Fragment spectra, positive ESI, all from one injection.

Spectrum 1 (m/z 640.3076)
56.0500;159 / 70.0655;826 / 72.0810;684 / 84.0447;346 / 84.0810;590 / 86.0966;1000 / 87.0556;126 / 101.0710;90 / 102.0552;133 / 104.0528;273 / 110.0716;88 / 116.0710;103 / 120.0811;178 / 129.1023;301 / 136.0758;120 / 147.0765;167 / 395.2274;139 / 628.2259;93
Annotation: Low-mass fragments fit 147.0765 C5H11N2O3+, 120.0811 C8H10N+, 116.0710 C5H10NO2+, 102.0552 C4H8NO2+, 101.0710 C4H9N2O+, 87.0556 C3H7N2O+, 86.0966 C5H12N+, 84.0810 C5H10N+, 84.0447 C4H6NO+, 72.0810 C4H10N+, 70.0655 C4H8N+, 56.0500 C3H6N+. tR 135 s.

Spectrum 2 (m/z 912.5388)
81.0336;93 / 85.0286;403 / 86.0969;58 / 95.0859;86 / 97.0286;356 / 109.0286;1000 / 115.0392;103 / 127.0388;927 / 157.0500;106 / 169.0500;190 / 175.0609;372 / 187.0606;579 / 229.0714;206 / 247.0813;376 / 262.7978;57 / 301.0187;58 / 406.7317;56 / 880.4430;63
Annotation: Low-mass fragments fit 115.0392 C5H7O3+, 95.0859 C7H11+, 86.0969 C5H12N+, 85.0286 C4H5O2+. tR 297 s.

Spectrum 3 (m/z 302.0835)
70.0656;384 = C4H8N+ / 72.0812;277 = C4H10N+ / 84.0810;392 = C5H10N+ / 116.0708;152 = C5H10NO2+ / 129.1024;196 / 152.0703;170 = C8H10NO2+ / 169.0970;203 / 180.9749;143 / 198.9854;1000 = C5H4NaO7+ / 199.9866;201 / 200.9828;188 / 216.9961;175 = C5H6NaO8+ loss of C5H11N / 240.9963;189 / 243.1337;716 / 243.1701;853 / 266.0639;258 / 284.0739;491 = C10H15NNaO7+ loss of H2O / 302.0838;854 = C10H17NNaO8+ (precursor)
Annotation: Likely formula C10H17NO8 ([M+Na]+, ion C10H17NNaO8+). (p = 0.80). tR 18 s.
Structure candidates for C10H17NO8 [M+Na]+, most likely first: CC(=O)NC1C(O)CC(O)(C(=O)O)OC1C(O)CO, p=33%; none of these, p=67%

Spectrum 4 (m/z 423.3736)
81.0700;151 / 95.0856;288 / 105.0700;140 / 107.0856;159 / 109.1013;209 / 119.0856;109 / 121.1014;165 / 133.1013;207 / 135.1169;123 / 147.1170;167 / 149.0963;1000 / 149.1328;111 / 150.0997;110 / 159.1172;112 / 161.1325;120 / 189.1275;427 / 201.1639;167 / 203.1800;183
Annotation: Low-mass fragments fit 161.1325 C12H17+, 159.1172 C12H15+, 149.1328 C11H17+, 147.1170 C11H15+, 135.1169 C10H15+, 133.1013 C10H13+, 121.1014 C9H13+, 119.0856 C9H11+, 109.1013 C8H13+, 107.0856 C8H11+, 105.0700 C8H9+, 95.0856 C7H11+, 81.0700 C6H9+. tR 289 s.

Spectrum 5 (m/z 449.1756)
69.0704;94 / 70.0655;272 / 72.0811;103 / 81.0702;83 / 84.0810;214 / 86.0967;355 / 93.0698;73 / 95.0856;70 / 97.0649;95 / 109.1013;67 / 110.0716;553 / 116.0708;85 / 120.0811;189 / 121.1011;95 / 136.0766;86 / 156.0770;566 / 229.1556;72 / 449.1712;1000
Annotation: Low-mass fragments fit 136.0766 C8H10NO+, 121.1011 C9H13+, 120.0811 C8H10N+, 116.0708 C5H10NO2+, 109.1013 C8H13+, 95.0856 C7H11+, 93.0698 C7H9+, 86.0967 C5H12N+, 84.0810 C5H10N+, 81.0702 C6H9+, 72.0811 C4H10N+, 70.0655 C4H8N+, 69.0704 C5H9+. tR 182 s.

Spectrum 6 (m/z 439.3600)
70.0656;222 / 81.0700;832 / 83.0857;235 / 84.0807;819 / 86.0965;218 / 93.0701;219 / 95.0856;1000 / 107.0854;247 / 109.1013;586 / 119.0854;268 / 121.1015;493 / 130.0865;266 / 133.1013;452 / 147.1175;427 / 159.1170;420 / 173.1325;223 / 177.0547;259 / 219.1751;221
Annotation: Low-mass fragments fit 173.1325 C13H17+, 159.1170 C12H15+, 147.1175 C11H15+, 133.1013 C10H13+, 121.1015 C9H13+, 119.0854 C9H11+, 109.1013 C8H13+, 107.0854 C8H11+, 95.0856 C7H11+, 93.0701 C7H9+, 86.0965 C5H12N+, 84.0807 C5H10N+, 83.0857 C6H11+, 81.0700 C6H9+, 70.0656 C4H8N+. tR 198 s.

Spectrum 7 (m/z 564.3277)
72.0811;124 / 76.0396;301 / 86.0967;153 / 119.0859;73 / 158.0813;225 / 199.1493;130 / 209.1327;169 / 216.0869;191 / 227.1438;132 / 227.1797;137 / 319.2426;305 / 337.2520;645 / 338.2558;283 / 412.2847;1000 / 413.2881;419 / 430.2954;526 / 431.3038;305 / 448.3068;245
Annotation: Low-mass fragments fit 119.0859 C9H11+, 86.0967 C5H12N+, 76.0396 C2H6NO2+, 72.0811 C4H10N+. Candidate ion formulas, none certain: C27H51NO9P+ (score 0.09, explains 100%). tR 205 s.

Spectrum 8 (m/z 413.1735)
70.0656;178 = C4H8N+ / 72.0812;150 = C4H10N+ / 86.0602;284 = C4H8NO+ / 86.0970;134 = C5H12N+ / 115.0868;87 = C5H11N2O+ / 120.0809;101 = C8H10N+ / 167.0162;444 = C8H7O2S+ / 180.1023;94 = C10H14NO2+ / 181.1062;84 = C7H17O5+ / 182.1180;196 = C10H16NO2+ / 195.0476;844 = C10H11O2S+ / 196.0509;110 / 283.1111;1000 = C13H19N2O3S+ / 284.1135;155 / 307.2016;102 = C17H27N2O3+ / 382.1769;92 / 395.1638;278 = C19H27N2O5S+ loss of H2O / 395.2417;87
Annotation: Likely formula C19H28N2O6S ([M+H]+, ion C19H29N2O6S+). (p = 0.89). tR 159 s.

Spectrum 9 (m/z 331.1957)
70.0655;274 = C4H8N+ / 72.0812;343 = C4H10N+ / 84.0811;132 = C5H10N+ / 86.0967;390 = C5H12N+ / 102.0552;255 = C4H8NO2+ / 114.0551;131 = C5H8NO2+ / 128.0707;289 = C6H10NO2+ / 132.1021;113 = C6H14NO2+ / 143.0817;96 = C6H11N2O2+ / 149.0600;1000 = C9H9O2+ / 155.0820;156 = C7H11N2O2+ / 173.0922;356 = C7H13N2O3+ / 189.1230;152 = C8H17N2O3+ / 201.0871;351 = C8H13N2O4+ / 202.0863;507 = C12H12NO2+ / 217.1185;113 = C9H17N2O4+ / 245.9856;104 / 263.9957;108
Annotation: Tentative composition C14H27N4O5+. A better scan would help confirm this. (p = 0.63). tR 79 s.

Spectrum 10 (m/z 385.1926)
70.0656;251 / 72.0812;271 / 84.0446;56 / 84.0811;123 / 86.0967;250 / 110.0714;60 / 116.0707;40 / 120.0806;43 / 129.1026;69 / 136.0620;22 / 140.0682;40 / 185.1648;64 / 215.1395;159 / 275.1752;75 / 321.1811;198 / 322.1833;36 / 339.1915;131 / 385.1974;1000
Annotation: Low-mass fragments fit 129.1026 C6H13N2O+, 120.0806 C8H10N+, 116.0707 C5H10NO2+, 86.0967 C5H12N+, 84.0811 C5H10N+, 84.0446 C4H6NO+, 72.0812 C4H10N+, 70.0656 C4H8N+. tR 105 s.

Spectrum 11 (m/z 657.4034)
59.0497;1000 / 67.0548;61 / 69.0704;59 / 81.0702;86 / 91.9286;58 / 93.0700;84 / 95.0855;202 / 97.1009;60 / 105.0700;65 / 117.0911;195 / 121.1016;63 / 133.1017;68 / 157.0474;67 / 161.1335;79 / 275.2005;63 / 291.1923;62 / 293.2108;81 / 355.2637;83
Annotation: Low-mass fragments fit 161.1335 C12H17+, 133.1017 C10H13+, 121.1016 C9H13+, 105.0700 C8H9+, 97.1009 C7H13+, 95.0855 C7H11+, 93.0700 C7H9+, 81.0702 C6H9+, 69.0704 C5H9+, 67.0548 C5H7+, 59.0497 C3H7O+. tR 289 s.

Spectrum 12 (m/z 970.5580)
70.0655;534 = C4H8N+ / 72.0811;408 = C4H10N+ / 84.0445;197 = C4H6NO+ / 86.0965;675 = C5H12N+ / 101.0710;430 = C4H9N2O+ / 105.0659;245 = C3H9N2O2+ / 181.0614;99 = C8H9N2O3+ / 183.1125;94 = C9H15N2O2+ / 185.1653;631 = C10H21N2O+ / 213.1601;598 = C11H21N2O2+ / 216.0985;1000 / 228.1349;224 = C10H18N3O3+ / 229.1184;252 = C10H17N2O4+ / 295.1392;108 / 313.1501;91 / 428.2500;90 / 430.2304;601 / 431.2324;95
Annotation: Tentative composition C43H76N11O14+. (p = 0.53). tR 146 s.

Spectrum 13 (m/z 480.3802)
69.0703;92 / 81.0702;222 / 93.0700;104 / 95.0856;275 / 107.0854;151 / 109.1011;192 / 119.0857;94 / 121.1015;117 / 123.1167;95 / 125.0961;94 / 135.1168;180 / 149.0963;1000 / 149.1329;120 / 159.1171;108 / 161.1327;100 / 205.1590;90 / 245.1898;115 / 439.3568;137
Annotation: Low-mass fragments fit 161.1327 C12H17+, 159.1171 C12H15+, 149.1329 C11H17+, 135.1168 C10H15+, 123.1167 C9H15+, 121.1015 C9H13+, 119.0857 C9H11+, 109.1011 C8H13+, 107.0854 C8H11+, 95.0856 C7H11+, 93.0700 C7H9+, 81.0702 C6H9+, 69.0703 C5H9+. Candidate ion formulas, none certain: C27H50N3O4+ (score 0.21, explains 91%). tR 293 s.

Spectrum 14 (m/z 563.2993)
76.0395;188 = C2H6NO2+ / 158.0811;149 = C7H12NO3+ / 199.1484;85 = C15H19+ / 209.1324;140 / 213.1642;91 = C16H21+ / 216.0863;90 = C9H14NO5+ / 225.1642;74 = C17H21+ / 227.1427;115 = C16H19O+ / 319.2417;214 / 337.2525;522 / 338.2563;100 / 412.2848;1000 = C23H40O6+• / 413.2888;328 / 430.2958;591 / 431.3010;162 / 448.3075;266 = C23H46NO5S+ / 449.3121;78 / 466.3162;76 = C26H44NO6+ loss of H3NO3S
Annotation: Tentatively CC(CCC(=O)NCC(=O)O)C1CCC2C3C(O)CC4CC(OS(=O)(=O)O)CCC4(C)C3CC(O)C12C or a related isomer (C26H43NO9S, [M+NH4]+). Class: Steroids and steroid derivatives. (p = 0.52). tR 207 s.
Structure candidates for C26H43NO9S [M+NH4]+, most likely first: CC(CCC(=O)NCC(=O)O)C1CCC2C3C(O)CC4CC(OS(=O)(=O)O)CCC4(C)C3CC(O)C12C, p=27%; CC(CCC(=O)NCC(=O)O)C1CCC2C3C(OS(=O)(=O)O)CC4CC(O)CCC4(C)C3CC(O)C12C, p=8%; none of these, p=65%

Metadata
Source: Mus musculus
Mass spectrometer: Q Exactive
Preparation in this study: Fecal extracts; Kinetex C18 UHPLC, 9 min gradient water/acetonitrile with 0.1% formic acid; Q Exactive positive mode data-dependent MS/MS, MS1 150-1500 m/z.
Material: feces
Method: C18 UHPLC, Q Exactive, positive mode
Strain: C57BL/6N
Study: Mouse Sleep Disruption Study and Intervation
Tags: Sleep Disruption
